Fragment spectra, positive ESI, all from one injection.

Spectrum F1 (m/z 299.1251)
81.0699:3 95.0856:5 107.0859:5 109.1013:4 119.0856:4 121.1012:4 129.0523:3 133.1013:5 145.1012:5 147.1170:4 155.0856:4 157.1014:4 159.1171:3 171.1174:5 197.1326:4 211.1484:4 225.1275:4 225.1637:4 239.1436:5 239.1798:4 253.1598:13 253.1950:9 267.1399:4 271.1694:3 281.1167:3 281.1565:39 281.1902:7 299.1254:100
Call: The ion is C16H20NaO4+. This ion alone may not settle the call. Eluted at 17.6 min.

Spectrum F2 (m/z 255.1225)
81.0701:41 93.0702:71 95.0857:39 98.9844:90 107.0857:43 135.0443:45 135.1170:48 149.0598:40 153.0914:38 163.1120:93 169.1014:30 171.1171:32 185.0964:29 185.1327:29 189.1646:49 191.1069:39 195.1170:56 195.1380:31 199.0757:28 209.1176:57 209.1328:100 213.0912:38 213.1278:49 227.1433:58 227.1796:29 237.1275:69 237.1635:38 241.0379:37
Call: The ion is C13H19O5+. This scan alone may not settle the call. Eluted at 17.6 min.

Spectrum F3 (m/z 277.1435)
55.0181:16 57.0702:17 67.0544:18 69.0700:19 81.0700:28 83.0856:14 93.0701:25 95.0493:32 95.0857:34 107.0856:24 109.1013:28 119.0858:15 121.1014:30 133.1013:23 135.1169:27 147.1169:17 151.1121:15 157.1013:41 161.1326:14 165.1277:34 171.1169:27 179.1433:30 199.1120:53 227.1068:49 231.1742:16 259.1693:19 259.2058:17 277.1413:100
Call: Candidate ion formulas, none certain: C16H21O4+ (92% of fragment height). Assuming C16H21O4+: peaks explained: 227.1068 C15H15O2+, 199.1120 C14H15O+, 179.1433 C12H19O+, 171.1169 C13H15+, 165.1277 C11H17O+, 161.1326 C12H17+, 157.1013 C12H13+, 151.1121 C10H15O+, 147.1169 C11H15+, 135.1169 C10H15+, 133.1013 C10H13+, 121.1014 C9H13+, 119.0858 C9H11+, 109.1013 C8H13+, 107.0856 C8H11+, 95.0857 C7H11+, 95.0493 C6H7O+, 93.0701 C7H9+, 83.0856 C6H11+, 81.0700 C6H9+, 69.0700 C5H9+, 67.0544 C5H7+, 57.0702 C4H9+, 55.0181 C3H3O+. Eluted at 17.6 min.

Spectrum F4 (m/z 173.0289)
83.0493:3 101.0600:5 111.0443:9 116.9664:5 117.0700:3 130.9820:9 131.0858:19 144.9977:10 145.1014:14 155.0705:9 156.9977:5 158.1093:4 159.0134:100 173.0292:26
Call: Precursor loses C2H4 to 144.9977. Eluted at 17.6 min.

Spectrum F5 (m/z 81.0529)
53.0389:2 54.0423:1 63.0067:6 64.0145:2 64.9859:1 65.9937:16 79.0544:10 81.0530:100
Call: Ion formula probably C5H6N+. What was isolated is the M+1 isotope of that ion. Eluted at 17.6 min.

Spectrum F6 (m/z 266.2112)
69.0701:25[C5H9+] 71.0858:18[C5H11+] 81.0701:16[C6H9+] 83.0858:14[C6H11+] 95.0858:29[C7H11+] 99.0809:14[C6H11O+] 109.1015:25[C8H13+] 111.0806:14[C7H11O+] 113.0964:16[C7H13O+] 119.0861:14[C9H11+] 121.1015:22[C9H13+] 123.0809:13[C8H11O+] 133.1017:24[C10H13+] 135.1173:15[C10H15+] 137.0966:23[C9H13O+] 147.1171:13[C11H15+] 151.1121:55[C10H15O+] 164.1157:18 165.1279:19[C11H17O+] 177.1280:22[C12H17O+] 178.1311:80 192.1105:30 206.1260:100 206.1630:14 220.1687:35 248.1637:14 249.1853:55[C16H25O2+] 266.2105:69[C16H28NO2+ precursor]
Call: Ion formula probably C16H28NO2+. Eluted at 17.6 min.

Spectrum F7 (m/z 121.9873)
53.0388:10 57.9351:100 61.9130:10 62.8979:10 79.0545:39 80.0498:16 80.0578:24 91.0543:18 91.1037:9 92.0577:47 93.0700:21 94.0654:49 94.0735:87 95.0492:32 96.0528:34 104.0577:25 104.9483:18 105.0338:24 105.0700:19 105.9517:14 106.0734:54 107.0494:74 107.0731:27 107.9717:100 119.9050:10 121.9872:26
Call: Reads as inorganic or metal-containing ion. This scan alone may not settle the call. Eluted at 17.6 min.

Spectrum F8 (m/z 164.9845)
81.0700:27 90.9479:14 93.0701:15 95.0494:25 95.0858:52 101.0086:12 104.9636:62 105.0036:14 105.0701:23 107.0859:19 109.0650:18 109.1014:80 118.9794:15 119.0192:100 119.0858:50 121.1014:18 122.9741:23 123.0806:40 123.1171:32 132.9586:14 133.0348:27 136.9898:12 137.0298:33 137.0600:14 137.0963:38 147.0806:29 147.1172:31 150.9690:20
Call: Precursor loses CH4O to 132.9586, C2H2O to 122.9741, CH2O2 to 118.9794, C2H4O2 to 104.9636. Eluted at 17.6 min.

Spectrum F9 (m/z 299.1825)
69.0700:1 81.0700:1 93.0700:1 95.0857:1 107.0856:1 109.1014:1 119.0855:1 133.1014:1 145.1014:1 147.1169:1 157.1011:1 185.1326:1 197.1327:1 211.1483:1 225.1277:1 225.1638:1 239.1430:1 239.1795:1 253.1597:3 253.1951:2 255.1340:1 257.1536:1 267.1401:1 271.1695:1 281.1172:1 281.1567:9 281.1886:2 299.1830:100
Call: Fragments with one fitting formula: 157.1011 C12H13+, 147.1169 C11H15+, 145.1014 C11H13+, 133.1014 C10H13+, 119.0855 C9H11+, 109.1014 C8H13+, 107.0856 C8H11+, 95.0857 C7H11+, 93.0700 C7H9+, 81.0700 C6H9+, 69.0700 C5H9+. Eluted at 17.6 min.

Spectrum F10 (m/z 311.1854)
57.0702:15[C4H9+] 67.0544:9[C5H7+] 69.0701:8[C5H9+] 81.0700:16[C6H9+] 83.0857:7[C6H11+] 85.1013:8[C6H13+] 93.0701:8[C7H9+] 95.0858:20[C7H11+] 107.0858:8[C8H11+] 109.1014:14[C8H13+] 113.0963:12[C7H13O+] 121.1013:9[C9H13+] 133.1015:8[C10H13+] 135.1170:12[C10H15+] 138.1279:10 149.1327:7[C11H17+] 153.1277:11[C10H17O+] 209.1176:100[C12H17O3+] 223.1443:34 237.1124:79[C13H17O4+] 255.1233:6[C13H19O5+] 255.1705:6 265.1614:14 279.2321:10 281.1863:28 293.1571:35 293.1866:41 294.2147:23
Call: Ion C17H27O5+, likely [M+H]+ of C17H26O5; structure open. This scan alone may not settle the call. Eluted at 17.6 min.

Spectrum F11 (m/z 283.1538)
57.0702:14[C4H9+] 81.0701:14[C6H9+] 95.0858:21[C7H11+] 98.9844:14 107.0859:14[C8H11+] 109.1014:19[C8H13+] 119.0860:13[C9H11+] 121.1014:20[C9H13+] 135.1172:31[C10H15+] 145.1015:17[C11H13+] 149.0966:14[C10H13O+] 163.1120:100[C11H15O+] 191.1069:96[C12H15O2+] 195.1173:17 197.1328:13 209.1334:14 223.1126:17 223.1333:25[C13H19O3+] 223.1481:26 227.1073:24 237.1283:18 237.1641:33 251.1284:14[C14H19O4+] 255.1745:18 265.1242:33 265.1595:36 265.1960:13 283.1516:51[C15H23O5+ precursor]
Call: Ion C15H23O5+, likely [M+H]+ of C15H22O5; structure open. This scan alone may not settle the call. Eluted at 17.7 min.

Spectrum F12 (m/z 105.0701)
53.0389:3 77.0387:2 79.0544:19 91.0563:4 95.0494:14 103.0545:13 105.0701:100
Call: The ion is C8H9+. Eluted at 17.7 min.

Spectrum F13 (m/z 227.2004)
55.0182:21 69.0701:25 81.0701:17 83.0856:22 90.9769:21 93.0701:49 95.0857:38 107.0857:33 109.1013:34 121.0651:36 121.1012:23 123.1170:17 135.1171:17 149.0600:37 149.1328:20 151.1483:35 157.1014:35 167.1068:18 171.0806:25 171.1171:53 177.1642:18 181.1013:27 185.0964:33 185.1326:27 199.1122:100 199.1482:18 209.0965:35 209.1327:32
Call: The ion is C14H27O2+. This scan alone may not settle the call. Eluted at 17.7 min.

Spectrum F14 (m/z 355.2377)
86.0602:4[C4H8NO+] 98.0602:50[C5H8NO+] 98.0967:4 112.0759:17[C6H10NO+] 124.0759:96[C7H10NO+] 157.1015:6[C12H13+] 159.1171:100[C12H15+] 166.1230:6[C10H16NO+] 185.1328:81[C14H17+] 209.1285:11[C11H17N2O2+] 270.1855:24[C18H24NO+] 337.1785:5 355.2400:15[C22H31N2O2+ precursor]
Call: Ion formula probably C22H31N2O2+. Eluted at 17.7 min.

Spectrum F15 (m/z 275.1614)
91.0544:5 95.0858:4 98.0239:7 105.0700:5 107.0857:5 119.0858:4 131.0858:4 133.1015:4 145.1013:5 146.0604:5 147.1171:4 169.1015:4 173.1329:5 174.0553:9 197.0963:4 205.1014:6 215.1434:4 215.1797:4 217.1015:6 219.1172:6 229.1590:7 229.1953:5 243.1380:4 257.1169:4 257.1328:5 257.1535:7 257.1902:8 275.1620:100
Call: The ion is C15H24NaO3+. This ion alone may not settle the call. Eluted at 17.7 min.

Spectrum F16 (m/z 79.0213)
61.0108:21[C2H5S+] 62.0187:5 62.9901:2 63.9979:63 79.0213:100[C2H7OS+ precursor]
Call: Dimethyl sulfoxide, C[S+](C)[O-]; C2H6OS, [M+H]+. No standard was run. Eluted at 17.7 min.
Possible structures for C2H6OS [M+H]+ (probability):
Dimethyl sulfoxide, C[S+](C)[O-] 90%
other 10%

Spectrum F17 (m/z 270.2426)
57.0702:32[C4H9+] 69.0700:35[C5H9+] 81.0700:24[C6H9+] 83.0857:31[C6H11+] 85.1014:19[C6H13+] 95.0857:27[C7H11+] 97.1014:32[C7H13+] 98.0602:32[C5H8NO+] 107.0857:12[C8H11+] 109.1014:30[C8H13+] 111.1170:18[C8H15+] 112.0759:11[C6H10NO+] 113.0963:32[C7H13O+] 119.0856:11[C9H11+] 123.1170:15[C9H15+] 127.1119:46[C8H15O+] 133.1014:17[C10H13+] 135.1169:10[C10H15+] 147.1170:13[C11H15+] 151.1484:10[C11H19+] 157.1014:14 159.1171:100 161.1328:11 181.9731:20 185.1328:82 217.1953:26[C16H25+] 225.2215:12[C15H29O+] 235.2060:15[C16H27O+]
Call: Ion formula probably C16H32NO2+. This ion alone may not settle the call. Eluted at 17.7 min.

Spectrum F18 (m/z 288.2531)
57.0702:40[C4H9+] 69.0701:22[C5H9+] 70.0653:14[C4H8N+] 71.0856:19[C5H11+] 81.0701:17[C6H9+] 83.0855:16[C6H11+] 85.1011:14[C6H13+] 86.0601:18[C4H8NO+] 88.0759:99[C4H10NO+] 95.0857:24[C7H11+] 106.0865:100[C4H12NO2+] 107.0857:15[C8H11+] 147.1171:18[C11H15+] 202.0583:35 203.0607:35 226.2530:38[C15H32N+] 227.2008:29[C14H27O2+] 228.1476:13 228.1832:14 242.1540:22 242.1981:24 256.0640:14 256.1422:27 260.1730:13 270.1584:29 270.1953:14 270.2801:22 288.2541:71[C16H34NO3+ precursor]
Call: [M+H]+ of C16H33NO3; a weak lead is Lauryl diethanolamide, CCCCCCCCCCCC(=O)N(CCO)CCO or something close to it. Eluted at 17.8 min.
Possible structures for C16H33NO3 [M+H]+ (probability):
Lauryl diethanolamide, CCCCCCCCCCCC(=O)N(CCO)CCO 57%
other 43%

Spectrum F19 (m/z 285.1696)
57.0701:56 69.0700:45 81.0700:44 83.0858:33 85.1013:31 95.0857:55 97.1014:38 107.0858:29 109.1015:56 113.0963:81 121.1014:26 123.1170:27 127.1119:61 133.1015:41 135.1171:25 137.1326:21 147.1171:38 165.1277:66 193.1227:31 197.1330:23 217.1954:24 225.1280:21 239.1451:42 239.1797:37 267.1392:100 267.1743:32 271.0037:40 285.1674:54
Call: Precursor loses C6H10O5 to 123.1170. Fragments with one fitting formula: 147.1171 C11H15+, 137.1326 C10H17+, 135.1171 C10H15+, 133.1015 C10H13+, 123.1170 C9H15+, 121.1014 C9H13+, 109.1015 C8H13+, 107.0858 C8H11+, 97.1014 C7H13+, 95.0857 C7H11+, 85.1013 C6H13+, 83.0858 C6H11+, 81.0700 C6H9+, 69.0700 C5H9+, 57.0701 C4H9+. Eluted at 17.8 min.

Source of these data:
Instrument: Q Exactive HF
Study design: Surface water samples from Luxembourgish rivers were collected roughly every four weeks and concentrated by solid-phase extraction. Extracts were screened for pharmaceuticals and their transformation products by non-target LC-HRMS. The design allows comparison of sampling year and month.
Setting: river, Luxembourg monitoring
Method: LC-HRMS Q Exactive HF, positive mode
Material: river surface water
Extract: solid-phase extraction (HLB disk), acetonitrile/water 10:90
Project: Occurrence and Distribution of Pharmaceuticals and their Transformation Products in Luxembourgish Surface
